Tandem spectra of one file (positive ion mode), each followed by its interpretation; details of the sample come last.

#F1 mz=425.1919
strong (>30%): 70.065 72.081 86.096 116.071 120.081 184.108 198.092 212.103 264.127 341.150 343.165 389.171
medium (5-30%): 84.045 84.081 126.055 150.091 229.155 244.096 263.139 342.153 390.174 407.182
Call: Likely formula C20H28N2O8 ([M+H]+, ion C20H29N2O8+). Estimated probability 0.86. Retention 106 s.
Chance of each structure for C20H28N2O8 [M+H]+: O=C(CNC(Cc1ccccc1)C(=O)N1CCCC1C(=O)O)C(O)C(O)C(O)CO (in silico) (12%); O=C(O)C1CCCN1C(=O)C(Cc1ccccc1)NCC1(O)OC(CO)C(O)C1O (in silico) (4%); not listed (84%)
Fragment ions: 70.065 = C4H8N+; 72.081 = C4H10N+; 84.045 = C4H6NO+; 84.081 = C5H10N+; 86.096 = C5H12N+; 116.071 = C5H10NO2+; 120.081 = C8H10N+; 126.055 = C6H8NO2+; 150.091 = C9H12NO+; 198.092 = C13H12NO+; 212.103 = C11H16O4+•; 229.155 = C11H21N2O3+; 244.096 = C14H14NO3+; 263.139 = C14H19N2O3+; 264.127 = C17H16N2O+•; 341.150 = C19H21N2O4+ loss of CH8O4; 343.165 = C19H23N2O4+ loss of CH6O4; 389.171 = C20H25N2O6+ loss of 2 H2O; 407.182 = C20H27N2O7+ loss of H2O

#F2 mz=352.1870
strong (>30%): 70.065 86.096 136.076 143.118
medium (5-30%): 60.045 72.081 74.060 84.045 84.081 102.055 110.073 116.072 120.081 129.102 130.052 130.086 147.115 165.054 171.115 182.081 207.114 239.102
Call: [M+H]+ of C17H25N3O5; a weak lead is Gly-Ile-Tyr, CCC(C)C(NC(=O)CN)C(=O)NC(Cc1ccc(O)cc1)C(=O)O or something close to it. Estimated probability 0.51. Retention 108 s.
Chance of each structure for C17H25N3O5 [M+H]+: Gly-Leu-Tyr, CC(C)CC(NC(=O)CN)C(=O)NC(Cc1ccc(O)cc1)C(=O)O (7%); Gly-Ile-Tyr, CCC(C)C(NC(=O)CN)C(=O)NC(Cc1ccc(O)cc1)C(=O)O (6%); Ile-Gly-Tyr, CCC(C)C(N)C(=O)NCC(=O)NC(Cc1ccc(O)cc1)C(=O)O (6%); Leu-Gly-Tyr, CC(C)CC(N)C(=O)NCC(=O)NC(Cc1ccc(O)cc1)C(=O)O (5%); not listed (76%)
Fragment ions: 60.045 = C2H6NO+; 70.065 = C4H8N+; 72.081 = C4H10N+; 74.060 = C3H8NO+; 84.045 = C4H6NO+; 84.081 = C5H10N+; 86.096 = C5H12N+; 102.055 = C4H8NO2+; 120.081 = C8H10N+; 129.102 = C6H13N2O+; 130.086 = C6H12NO2+; 136.076 = C8H10NO+; 143.118 = C7H15N2O+; 165.054 = C9H9O3+; 182.081 = C9H12NO3+; 207.114 = C11H15N2O2+; 239.102 = C11H15N2O4+

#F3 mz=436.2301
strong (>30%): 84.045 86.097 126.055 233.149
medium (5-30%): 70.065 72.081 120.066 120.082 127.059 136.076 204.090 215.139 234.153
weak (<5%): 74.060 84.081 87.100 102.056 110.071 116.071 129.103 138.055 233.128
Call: Ion formula probably C18H34N3O9+. Estimated probability 0.67. Retention 106 s.
Fragment ions: 70.065 = C4H8N+; 72.081 = C4H10N+; 74.060 = C3H8NO+; 84.045 = C4H6NO+; 84.081 = C5H10N+; 86.097 = C5H12N+; 116.071 = C5H10NO2+; 120.066 = C4H10NO3+; 126.055 = C6H8NO2+; 136.076 = C8H10NO+; 138.055 = C7H8NO2+; 215.139 = C10H19N2O3+; 233.149 = C10H21N2O4+

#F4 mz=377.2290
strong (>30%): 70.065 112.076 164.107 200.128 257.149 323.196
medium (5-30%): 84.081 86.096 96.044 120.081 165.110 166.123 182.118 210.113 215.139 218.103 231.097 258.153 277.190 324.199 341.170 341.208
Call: Likely formula C17H32N2O7 ([M+H]+, ion C17H33N2O7+). Estimated probability 0.71. Retention 105 s.
Fragment ions: 70.065 = C4H8N+; 84.081 = C5H10N+; 86.096 = C5H12N+; 96.044 = C5H6NO+; 112.076 = C6H10NO+; 120.081 = C8H10N+; 164.107 = C10H14NO+; 166.123 = C10H16NO+; 182.118 = C10H16NO2+; 200.128 = C10H18NO3+; 215.139 = C10H19N2O3+; 218.103 = C9H16NO5+; 231.097 = C9H15N2O5+; 257.149 = C12H21N2O4+; 277.190 = C16H25N2O2+; 323.196 = C17H27N2O4+ loss of 3 H2O; 341.208 = C17H29N2O5+ loss of 2 H2O

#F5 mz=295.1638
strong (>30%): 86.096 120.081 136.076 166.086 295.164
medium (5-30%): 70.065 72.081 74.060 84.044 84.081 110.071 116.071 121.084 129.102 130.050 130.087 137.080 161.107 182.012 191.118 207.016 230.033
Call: Likely H-Tyr-Leu-OH, CC(C)CC(NC(=O)C(N)Cc1ccc(O)cc1)C(=O)O or a close isomer (C15H22N2O4, [M+H]+). Estimated probability 0.75. Retention 100 s.
Fragment ions: 70.065 = C4H8N+; 72.081 = C4H10N+; 74.060 = C3H8NO+; 84.044 = C4H6NO+; 84.081 = C5H10N+; 86.096 = C5H12N+; 116.071 = C5H10NO2+; 120.081 = C8H10N+; 129.102 = C6H13N2O+; 130.050 = C5H8NO3+; 130.087 = C6H12NO2+; 136.076 = C8H10NO+; 161.107 = C10H13N2+; 166.086 = C9H12NO2+; 191.118 = C11H15N2O+; 295.164 = precursor

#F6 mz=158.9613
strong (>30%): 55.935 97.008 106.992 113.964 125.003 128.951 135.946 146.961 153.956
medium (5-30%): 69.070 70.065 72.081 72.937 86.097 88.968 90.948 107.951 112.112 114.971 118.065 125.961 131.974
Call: Reads as inorganic or metal-containing ion. Estimated probability 0.80. Retention 101 s.

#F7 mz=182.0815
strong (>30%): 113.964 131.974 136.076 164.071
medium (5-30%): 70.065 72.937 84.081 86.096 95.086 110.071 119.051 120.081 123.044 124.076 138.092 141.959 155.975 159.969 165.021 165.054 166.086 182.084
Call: Likely formula C9H11NO3 ([M+H]+, ion C9H12NO3+). Retention 101 s.

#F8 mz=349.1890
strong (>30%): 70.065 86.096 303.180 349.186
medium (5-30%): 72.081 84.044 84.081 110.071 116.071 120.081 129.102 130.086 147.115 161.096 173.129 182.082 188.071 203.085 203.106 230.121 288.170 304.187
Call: By mass alone: 120.081 C8H10N+, 116.071 C5H10NO2+, 86.096 C5H12N+, 84.081 C5H10N+, 84.044 C4H6NO+, 72.081 C4H10N+, 70.065 C4H8N+. Retention 107 s.

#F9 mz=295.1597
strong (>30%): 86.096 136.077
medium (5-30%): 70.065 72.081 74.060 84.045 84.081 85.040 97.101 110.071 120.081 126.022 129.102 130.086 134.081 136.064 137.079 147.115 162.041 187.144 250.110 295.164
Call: By mass alone: 134.081 C5H12NO3+, 120.081 C8H10N+, 86.096 C5H12N+, 85.040 C3H5N2O+, 84.081 C5H10N+, 84.045 C4H6NO+, 74.060 C3H8NO+, 72.081 C4H10N+, 70.065 C4H8N+. Retention 111 s.

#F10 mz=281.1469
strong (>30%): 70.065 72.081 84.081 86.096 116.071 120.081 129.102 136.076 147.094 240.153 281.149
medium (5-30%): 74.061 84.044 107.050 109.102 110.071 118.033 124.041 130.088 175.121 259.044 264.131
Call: Likely formula C14H20N2O4 ([M+H]+, ion C14H21N2O4+). Estimated probability 0.89. Retention 100 s.
Fragment ions: 70.065 = C4H8N+; 72.081 = C4H10N+; 74.061 = C3H8NO+; 84.044 = C4H6NO+; 84.081 = C5H10N+; 86.096 = C5H12N+; 107.050 = C7H7O+; 109.102 = C8H13+; 116.071 = C5H10NO2+; 120.081 = C8H10N+; 124.041 = C6H6NO2+; 129.102 = C6H13N2O+; 136.076 = C8H10NO+; 281.149 = precursor

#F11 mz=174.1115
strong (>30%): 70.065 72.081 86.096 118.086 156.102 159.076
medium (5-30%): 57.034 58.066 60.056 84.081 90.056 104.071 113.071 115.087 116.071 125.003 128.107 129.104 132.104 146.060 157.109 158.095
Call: Likely formula C8H15NO3 ([M+H]+, ion C8H16NO3+). This scan alone may not settle the call. Estimated probability 0.78. Retention 102 s.
Fragment ions: 57.034 = C3H5O+; 58.066 = C3H8N+; 70.065 = C4H8N+; 72.081 = C4H10N+; 84.081 = C5H10N+ loss of C3H6O3; 86.096 = C5H12N+ loss of C3H4O3; 90.056 = C3H8NO2+ loss of C5H8O; 104.071 = C4H10NO2+ loss of C4H6O; 116.071 = C5H10NO2+ loss of C3H6O; 118.086 = C5H12NO2+ loss of C3H4O; 128.107 = C7H14NO+ loss of CH2O2; 156.102 = C8H14NO2+ loss of H2O

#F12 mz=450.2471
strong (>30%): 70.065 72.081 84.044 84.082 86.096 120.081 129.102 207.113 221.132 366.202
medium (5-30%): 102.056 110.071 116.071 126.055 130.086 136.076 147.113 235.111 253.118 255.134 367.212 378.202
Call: By mass alone: 120.081 C8H10N+, 116.071 C5H10NO2+, 102.056 C4H8NO2+, 86.096 C5H12N+, 84.082 C5H10N+, 84.044 C4H6NO+, 72.081 C4H10N+, 70.065 C4H8N+. Retention 111 s.

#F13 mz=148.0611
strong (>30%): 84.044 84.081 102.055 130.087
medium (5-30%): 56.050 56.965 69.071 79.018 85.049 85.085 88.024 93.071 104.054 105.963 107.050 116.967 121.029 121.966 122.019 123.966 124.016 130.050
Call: C5H9NO4, seen as [M+H]+; assigned to glutamic acid, NC(CCC(=O)O)C(=O)O. Retention 110 s.

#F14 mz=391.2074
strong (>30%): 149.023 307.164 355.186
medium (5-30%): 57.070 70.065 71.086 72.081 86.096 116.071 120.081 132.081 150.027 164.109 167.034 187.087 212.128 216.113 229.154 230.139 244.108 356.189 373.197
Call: Ion formula probably C17H31N2O8+. This scan alone may not settle the call. Estimated probability 0.73. Retention 104 s.
Fragment ions: 57.070 = C4H9+; 70.065 = C4H8N+; 71.086 = C5H11+; 72.081 = C4H10N+; 86.096 = C5H12N+; 116.071 = C5H10NO2+; 120.081 = C8H10N+; 132.081 = C9H10N+; 149.023 = C8H5O3+; 167.034 = C8H7O4+; 187.087 = C11H11N2O+; 212.128 = C11H18NO3+; 229.154 = C11H21N2O3+; 230.139 = C11H20NO4+; 307.164 = C16H23N2O4+ loss of CH8O4; 355.186 = C17H27N2O6+ loss of 2 H2O; 373.197 = C17H29N2O7+ loss of H2O

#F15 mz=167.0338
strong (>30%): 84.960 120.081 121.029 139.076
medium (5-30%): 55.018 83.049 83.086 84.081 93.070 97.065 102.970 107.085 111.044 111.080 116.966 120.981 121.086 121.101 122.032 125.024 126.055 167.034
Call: Neutral losses: C2H2O to 125.024, CH2O2 to 121.029. By mass alone: 55.018 C3H3O+. Retention 99 s.

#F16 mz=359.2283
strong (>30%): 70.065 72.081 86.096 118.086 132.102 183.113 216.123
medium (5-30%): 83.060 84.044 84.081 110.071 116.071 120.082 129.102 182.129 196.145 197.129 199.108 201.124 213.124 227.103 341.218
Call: [M+H]+ of C16H30N4O5; a weak lead is Gln-Val-Leu, CC(C)CC(NC(=O)C(NC(=O)C(N)CCC(N)=O)C(C)C)C(=O)O or something close to it. Estimated probability 0.51. Retention 107 s.
Chance of each structure for C16H30N4O5 [M+H]+: Gln-Val-Leu, CC(C)CC(NC(=O)C(NC(=O)C(N)CCC(N)=O)C(C)C)C(=O)O (17%); Gln-Val-Ile, CCC(C)C(NC(=O)C(NC(=O)C(N)CCC(N)=O)C(C)C)C(=O)O (10%); Gln-Leu-Val, CC(C)CC(NC(=O)C(N)CCC(N)=O)C(=O)NC(C(=O)O)C(C)C (5%); not listed (68%)
Fragment ions: 70.065 = C4H8N+; 72.081 = C4H10N+; 83.060 = C4H7N2+; 84.044 = C4H6NO+; 84.081 = C5H10N+; 86.096 = C5H12N+; 110.071 = C5H8N3+; 116.071 = C5H10NO2+; 118.086 = C5H12NO2+; 129.102 = C6H13N2O+; 132.102 = C6H14NO2+; 182.129 = C9H16N3O+; 183.113 = C9H15N2O2+; 196.145 = C10H18N3O+; 197.129 = C10H17N2O2+; 199.108 = C9H15N2O3+; 201.124 = C9H17N2O3+; 213.124 = C10H17N2O3+; 216.123 = C10H18NO4+; 227.103 = C10H15N2O4+; 341.218 = C16H29N4O4+ loss of H2O

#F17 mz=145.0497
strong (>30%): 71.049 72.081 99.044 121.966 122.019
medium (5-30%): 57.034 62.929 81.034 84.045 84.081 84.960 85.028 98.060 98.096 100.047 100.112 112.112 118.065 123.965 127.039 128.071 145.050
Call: Neutral losses: H2O to 127.039, CH2O2 to 99.044, C2H4O2 to 85.028, C2H2O3 to 71.049. By mass alone: 85.028 C4H5O2+, 84.045 C4H6NO+, 57.034 C3H5O+. Retention 102 s.

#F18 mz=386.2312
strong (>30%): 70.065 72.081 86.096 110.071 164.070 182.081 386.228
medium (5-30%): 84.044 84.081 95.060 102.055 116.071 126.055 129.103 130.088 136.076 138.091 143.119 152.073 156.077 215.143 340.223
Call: Ion formula probably C18H32N3O6+. This scan alone may not settle the call. Estimated probability 0.74. Retention 111 s.
Fragment ions: 70.065 = C4H8N+; 72.081 = C4H10N+; 84.044 = C4H6NO+; 84.081 = C5H10N+; 86.096 = C5H12N+; 95.060 = C5H7N2+; 102.055 = C4H8NO2+; 110.071 = C5H8N3+; 116.071 = C5H10NO2+; 126.055 = C6H8NO2+; 129.103 = C6H13N2O+; 136.076 = C8H10NO+; 138.091 = C8H12NO+; 143.119 = C7H15N2O+; 156.077 = C6H10N3O2+; 164.070 = C9H10NO2+; 182.081 = C9H12NO3+; 215.143 = C15H19O+; 340.223 = C17H30N3O4+ loss of CH2O2; 386.228 = precursor

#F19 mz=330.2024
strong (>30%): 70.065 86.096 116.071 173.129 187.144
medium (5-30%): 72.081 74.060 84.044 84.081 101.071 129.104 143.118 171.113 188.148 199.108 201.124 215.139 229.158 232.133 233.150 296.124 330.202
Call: Likely formula C15H27N3O5 ([M+H]+, ion C15H28N3O5+). Class: Carboxylic acids and derivatives. Estimated probability 0.95. Retention 101 s.
Chance of each structure for C15H27N3O5 [M+H]+: Thr-Ile-Pro, CCC(C)C(NC(=O)C(N)C(C)O)C(=O)N1CCCC1C(=O)O (17%); Thr-Leu-Pro, CC(C)CC(NC(=O)C(N)C(C)O)C(=O)N1CCCC1C(=O)O (9%); not listed (74%)
Fragment ions: 70.065 = C4H8N+; 72.081 = C4H10N+; 74.060 = C3H8NO+; 84.044 = C4H6NO+; 84.081 = C5H10N+; 86.096 = C5H12N+; 101.071 = C4H9N2O+; 116.071 = C5H10NO2+; 143.118 = C7H15N2O+; 171.113 = C8H15N2O2+; 173.129 = C8H17N2O2+; 187.144 = C9H19N2O2+; 199.108 = C9H15N2O3+; 201.124 = C9H17N2O3+; 215.139 = C10H19N2O3+; 229.158 = C14H19N3+•; 232.133 = C14H18NO2+ loss of CH10N2O3; 233.150 = C10H21N2O4+ loss of C5H7NO; 330.202 = precursor

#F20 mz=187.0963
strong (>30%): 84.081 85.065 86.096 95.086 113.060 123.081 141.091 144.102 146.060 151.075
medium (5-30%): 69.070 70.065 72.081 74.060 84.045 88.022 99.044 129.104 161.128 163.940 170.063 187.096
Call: Neutral losses: 2 H2O to 151.075, CH2O2 to 141.091, CH2O2 + H2O to 123.081. By mass alone: 95.086 C7H11+, 84.081 C5H10N+, 70.065 C4H8N+, 69.070 C5H9+. Retention 109 s.

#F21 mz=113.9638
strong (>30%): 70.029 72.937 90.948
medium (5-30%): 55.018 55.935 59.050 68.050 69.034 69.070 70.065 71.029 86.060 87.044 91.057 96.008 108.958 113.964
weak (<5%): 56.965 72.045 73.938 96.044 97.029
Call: Likely iron adduct ion: FeC2H4NO+. Estimated probability 0.97. Retention 106 s.

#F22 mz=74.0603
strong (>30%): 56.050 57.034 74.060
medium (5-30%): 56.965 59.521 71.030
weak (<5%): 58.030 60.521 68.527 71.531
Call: Likely formula C3H7NO ([M+H]+, ion C3H8NO+). Estimated probability 0.99. Retention 108 s.
Chance of each structure for C3H7NO [M+H]+: Aminoacetone, CC(=O)CN (27%); Propanamide, CCC(N)=O (4%); 3-Aminopropanal, NCCC=O (3%); not listed (66%)
Fragment ions: 56.050 = C3H6N+ loss of H2O; 57.034 = C3H5O+ loss of NH3; 58.030 = C2H4NO+ loss of CH4; 74.060 = precursor

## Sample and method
Species: Mus musculus
Instrument: Q-Exactive
Preparation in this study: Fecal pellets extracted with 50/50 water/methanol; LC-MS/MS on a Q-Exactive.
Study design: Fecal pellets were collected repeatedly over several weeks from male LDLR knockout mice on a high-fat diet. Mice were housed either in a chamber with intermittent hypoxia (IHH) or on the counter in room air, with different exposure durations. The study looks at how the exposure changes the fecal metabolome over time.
Run details: treatment: room air control; genotype: LDLR knockout; extract: 50/50 water/methanol; time: collection 10; material: feces; dose: 8 weeks; cage: 3; medium: high-fat diet; setting: On counter; latitude and longitude as deposited: 32.84 N, 117.26 W
Dataset: Mouse Fecal Metabolites
